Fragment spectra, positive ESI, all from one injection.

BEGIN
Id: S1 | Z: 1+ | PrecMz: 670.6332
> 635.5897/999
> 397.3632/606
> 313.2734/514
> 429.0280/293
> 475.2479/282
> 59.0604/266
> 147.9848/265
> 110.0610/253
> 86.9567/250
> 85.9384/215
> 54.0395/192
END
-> Best ion formula, uncertain: C41H84NO5+. Some main peaks are unassigned, so the spectrum may be mixed.

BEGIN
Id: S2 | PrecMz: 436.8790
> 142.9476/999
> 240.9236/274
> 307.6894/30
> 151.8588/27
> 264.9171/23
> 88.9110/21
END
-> Likely inorganic or metal-containing ion.

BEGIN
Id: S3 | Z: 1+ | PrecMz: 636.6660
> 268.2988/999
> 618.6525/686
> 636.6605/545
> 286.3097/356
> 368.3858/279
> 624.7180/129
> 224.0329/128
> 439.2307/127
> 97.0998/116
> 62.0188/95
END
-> Precursor loses H2O to 618.6525. [M+H]+ of C42H85NO2; a weak lead is N-[(2S,3R)-3-hydroxyoctadecan-2-yl]tetracosanamide, CCCCCCCCCCCCCCCCCCCCCCCC(=O)NC(C)C(O)CCCCCCCCCCCCCCC or something close to it.
Ranked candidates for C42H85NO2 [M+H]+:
- N-[(2S,3R)-3-hydroxyoctadecan-2-yl]tetracosanamide, CCCCCCCCCCCCCCCCCCCCCCCC(=O)NC(C)C(O)CCCCCCCCCCCCCCC: 0.51
- N-(1-hydroxyoctadecan-2-yl)tetracosanamide, CCCCCCCCCCCCCCCCCCCCCCCC(=O)NC(CO)CCCCCCCCCCCCCCCC: 0.05
- none of these: 0.44

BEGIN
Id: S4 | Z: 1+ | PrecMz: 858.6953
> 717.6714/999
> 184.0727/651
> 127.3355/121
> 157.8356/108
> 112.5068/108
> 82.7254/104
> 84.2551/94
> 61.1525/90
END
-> Precursor loses C2H8NO4P to 717.6714. Fragment formulas: 717.6714 C47H89O4+, 184.0727 C5H15NO4P+. Ion formula C49H97NO8P+; adduct and structure open. Class: Glycerophospholipids.

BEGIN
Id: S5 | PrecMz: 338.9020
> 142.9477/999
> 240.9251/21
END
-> Likely inorganic or metal-containing ion.

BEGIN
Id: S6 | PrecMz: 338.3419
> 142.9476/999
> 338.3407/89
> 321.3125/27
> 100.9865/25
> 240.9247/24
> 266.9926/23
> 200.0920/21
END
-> Best ion formula, uncertain: C22H44NO+. Some main peaks are unassigned, so the spectrum may be mixed.

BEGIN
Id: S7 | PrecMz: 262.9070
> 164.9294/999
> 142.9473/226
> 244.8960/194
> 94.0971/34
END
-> Likely inorganic or metal-containing ion.

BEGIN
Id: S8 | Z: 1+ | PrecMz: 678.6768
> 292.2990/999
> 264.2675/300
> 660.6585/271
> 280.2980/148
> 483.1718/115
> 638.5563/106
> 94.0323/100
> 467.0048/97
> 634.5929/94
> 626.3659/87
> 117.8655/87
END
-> Formula candidates: C44H88NO3+, score 0.57.

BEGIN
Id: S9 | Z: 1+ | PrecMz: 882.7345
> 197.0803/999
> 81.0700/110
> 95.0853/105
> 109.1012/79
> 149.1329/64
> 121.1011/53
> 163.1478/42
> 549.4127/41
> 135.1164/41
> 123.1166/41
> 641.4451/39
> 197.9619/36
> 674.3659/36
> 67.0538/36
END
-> Likely Ubiquinol, COc1c(O)c(C)c(CC=C(C)CCC=C(C)CCC=C(C)CCC=C(C)CCC=C(C)CCC=C(C)CCC=C(C)CCC=C(C)CCC=C(C)CCC=C(C)C)c(O)c1OC (C59H92O4, [M+NH4]+). Class: Prenol lipids.
Ranked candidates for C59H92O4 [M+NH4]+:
- Ubiquinol, COc1c(O)c(C)c(CC=C(C)CCC=C(C)CCC=C(C)CCC=C(C)CCC=C(C)CCC=C(C)CCC=C(C)CCC=C(C)CCC=C(C)CCC=C(C)C)c(O)c1OC: 0.73
- none of these: 0.27

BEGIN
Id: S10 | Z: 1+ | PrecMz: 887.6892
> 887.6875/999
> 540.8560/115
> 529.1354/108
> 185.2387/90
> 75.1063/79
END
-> Ion formula C59H92NaO4+; adduct and structure open. Another ion of the same compound would help confirm this.

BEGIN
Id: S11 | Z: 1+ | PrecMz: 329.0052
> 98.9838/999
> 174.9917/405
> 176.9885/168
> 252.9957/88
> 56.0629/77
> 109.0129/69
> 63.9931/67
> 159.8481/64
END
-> Best ion formula, uncertain: C9H19Cl3O4P+. The selected precursor is its M+2 isotope peak.

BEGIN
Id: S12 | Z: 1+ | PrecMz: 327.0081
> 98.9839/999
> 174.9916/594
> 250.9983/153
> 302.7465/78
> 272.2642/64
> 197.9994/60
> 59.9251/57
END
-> Best ion formula, uncertain: C9H19Cl3O4P+.
Ranked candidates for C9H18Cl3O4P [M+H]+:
- Tris(2-chloropropyl) phosphate, CC(Cl)COP(=O)(OCC(C)Cl)OCC(C)Cl: 0.38
- Tris(1-chloro-2-propyl)phosphate, CC(CCl)OP(=O)(OC(C)CCl)OC(C)CCl: 0.17
- bis(1-chloropropan-2-yl) 2-chloropropyl phosphate, CC(Cl)COP(=O)(OC(C)CCl)OC(C)CCl: 0.06
- 1-chloropropan-2-yl bis(2-chloropropyl) phosphate, CC(Cl)COP(=O)(OCC(C)Cl)OC(C)CCl: 0.04
- Tris(3-chloropropyl) phosphate, O=P(OCCCCl)(OCCCCl)OCCCCl: 0.04
- none of these: 0.31

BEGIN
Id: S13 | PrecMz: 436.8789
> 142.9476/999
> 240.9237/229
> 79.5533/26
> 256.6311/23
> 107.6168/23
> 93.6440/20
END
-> Probably not a sample metabolite as such: salt cluster ion, C4H11O12P2Na2K2+.

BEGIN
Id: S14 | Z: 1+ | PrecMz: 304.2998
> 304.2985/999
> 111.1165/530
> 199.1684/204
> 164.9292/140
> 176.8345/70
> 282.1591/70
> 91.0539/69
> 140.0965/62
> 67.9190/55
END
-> Not annotated.

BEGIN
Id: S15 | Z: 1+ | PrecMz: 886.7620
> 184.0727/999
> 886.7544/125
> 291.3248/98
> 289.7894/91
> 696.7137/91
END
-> Likely formula C52H104NO7P ([M+H]+, ion C52H105NO7P+). Class: Glycerophospholipids.

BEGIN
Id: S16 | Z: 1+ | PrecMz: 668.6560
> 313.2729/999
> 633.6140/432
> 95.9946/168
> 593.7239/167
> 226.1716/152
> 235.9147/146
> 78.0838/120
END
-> Best ion formula, uncertain: C42H86NO4+.

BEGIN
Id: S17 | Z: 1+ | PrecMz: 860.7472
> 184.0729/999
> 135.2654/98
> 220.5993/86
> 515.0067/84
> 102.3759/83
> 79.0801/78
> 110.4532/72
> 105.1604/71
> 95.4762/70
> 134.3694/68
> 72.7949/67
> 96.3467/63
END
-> Likely the lipid PC O-42:0 (C50H102NO7P, [M+H]+).

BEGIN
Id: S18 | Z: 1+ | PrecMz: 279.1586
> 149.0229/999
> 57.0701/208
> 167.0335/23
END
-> [M+H]+ of C16H22O4; a weak lead is Dibutyl phthalate, CCCCOC(=O)c1ccccc1C(=O)OCCCC or something close to it. Class: Benzene and substituted derivatives.
Ranked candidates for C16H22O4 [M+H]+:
- Dibutyl phthalate, CCCCOC(=O)c1ccccc1C(=O)OCCCC: 0.55
- Diisobutyl phthalate, CC(C)COC(=O)c1ccccc1C(=O)OCC(C)C: 0.11
- none of these: 0.34

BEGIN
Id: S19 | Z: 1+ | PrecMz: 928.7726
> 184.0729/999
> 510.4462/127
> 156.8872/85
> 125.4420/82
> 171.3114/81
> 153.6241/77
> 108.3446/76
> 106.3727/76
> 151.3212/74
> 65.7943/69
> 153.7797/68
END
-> Likely the lipid PC 46:1 (C54H106NO8P, [M+H]+).

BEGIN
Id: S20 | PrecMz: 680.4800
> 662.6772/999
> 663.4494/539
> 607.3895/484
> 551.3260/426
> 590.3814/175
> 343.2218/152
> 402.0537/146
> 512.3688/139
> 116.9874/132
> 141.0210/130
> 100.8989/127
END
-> Precursor loses NH3 to 663.4494. Fragments: 663.4494 C42H64O4P+, 607.3895 C38H56O4P+, 551.3260 C34H48O4P+. Best ion formula, uncertain: C42H67NO4P+.

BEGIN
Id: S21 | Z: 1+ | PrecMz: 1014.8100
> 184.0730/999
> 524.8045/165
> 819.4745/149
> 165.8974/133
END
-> Best ion formula, uncertain: C58H113NO10P+.

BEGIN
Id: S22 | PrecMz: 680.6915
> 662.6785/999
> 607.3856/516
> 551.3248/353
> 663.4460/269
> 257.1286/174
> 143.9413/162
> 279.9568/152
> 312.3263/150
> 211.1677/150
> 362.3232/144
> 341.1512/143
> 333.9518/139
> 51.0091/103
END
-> Precursor loses H2O to 662.6785. Likely formula C44H89NO3 ([M+H]+, ion C44H90NO3+). Some main peaks are unassigned, so the spectrum may be mixed.

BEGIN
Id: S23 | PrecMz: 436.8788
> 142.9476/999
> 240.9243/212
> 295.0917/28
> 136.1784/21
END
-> Probably not a sample metabolite as such: salt cluster ion, C4H11O12P2Na2K2+.

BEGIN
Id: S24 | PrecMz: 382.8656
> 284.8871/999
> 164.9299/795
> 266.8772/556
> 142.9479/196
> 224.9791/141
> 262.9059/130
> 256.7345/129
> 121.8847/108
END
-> Likely inorganic or metal-containing ion.

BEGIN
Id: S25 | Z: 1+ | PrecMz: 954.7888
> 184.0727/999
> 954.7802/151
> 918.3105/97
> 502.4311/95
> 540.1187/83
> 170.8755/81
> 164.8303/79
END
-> Likely formula C56H108NO8P ([M+H]+, ion C56H109NO8P+). Class: Glycerophospholipids.

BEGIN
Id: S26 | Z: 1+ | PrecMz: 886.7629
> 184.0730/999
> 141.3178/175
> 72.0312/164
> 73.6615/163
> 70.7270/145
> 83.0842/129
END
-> Likely the lipid PC O-44:1 (C52H104NO7P, [M+H]+).

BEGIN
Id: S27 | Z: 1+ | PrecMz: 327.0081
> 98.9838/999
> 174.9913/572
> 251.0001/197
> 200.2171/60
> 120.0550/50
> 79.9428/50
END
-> Best ion formula, uncertain: C9H19Cl3O4P+.
Ranked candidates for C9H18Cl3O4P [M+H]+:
- Tris(2-chloropropyl) phosphate, CC(Cl)COP(=O)(OCC(C)Cl)OCC(C)Cl: 0.39
- Tris(1-chloro-2-propyl)phosphate, CC(CCl)OP(=O)(OC(C)CCl)OC(C)CCl: 0.17
- bis(1-chloropropan-2-yl) 2-chloropropyl phosphate, CC(Cl)COP(=O)(OC(C)CCl)OC(C)CCl: 0.06
- 1-chloropropan-2-yl bis(2-chloropropyl) phosphate, CC(Cl)COP(=O)(OCC(C)Cl)OC(C)CCl: 0.04
- Tris(3-chloropropyl) phosphate, O=P(OCCCCl)(OCCCCl)OCCCCl: 0.04
- none of these: 0.30

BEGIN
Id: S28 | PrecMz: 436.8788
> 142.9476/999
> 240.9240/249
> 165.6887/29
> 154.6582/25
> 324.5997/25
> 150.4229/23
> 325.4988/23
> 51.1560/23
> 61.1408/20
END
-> Probably not a sample metabolite as such: salt cluster ion, C4H11O12P2Na2K2+.

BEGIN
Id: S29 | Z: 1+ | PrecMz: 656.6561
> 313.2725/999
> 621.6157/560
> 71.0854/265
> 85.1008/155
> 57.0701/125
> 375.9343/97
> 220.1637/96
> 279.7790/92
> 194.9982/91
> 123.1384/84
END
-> Precursor loses H2O + NH3 to 621.6157. Likely formula C41H82O4 ([M+NH4]+, ion C41H86NO4+). Class: Glycerolipids.

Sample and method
Organism or sample type: Homo sapiens
Acquired on: Thermo Q Exactive Orbitrap
Study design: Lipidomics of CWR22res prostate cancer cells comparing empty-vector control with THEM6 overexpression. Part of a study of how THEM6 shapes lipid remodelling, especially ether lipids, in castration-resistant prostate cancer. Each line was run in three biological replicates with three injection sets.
Strain: CWR22res
Material: prostate cancer cells
Extract: butanol-methanol 1:1
Genotype: THEM6 overexpression
Sample: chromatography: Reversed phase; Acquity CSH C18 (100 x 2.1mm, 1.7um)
Data set: THEM6-mediated lipid remodelling sustains stress resistance in cancer (Part 3)
Accession: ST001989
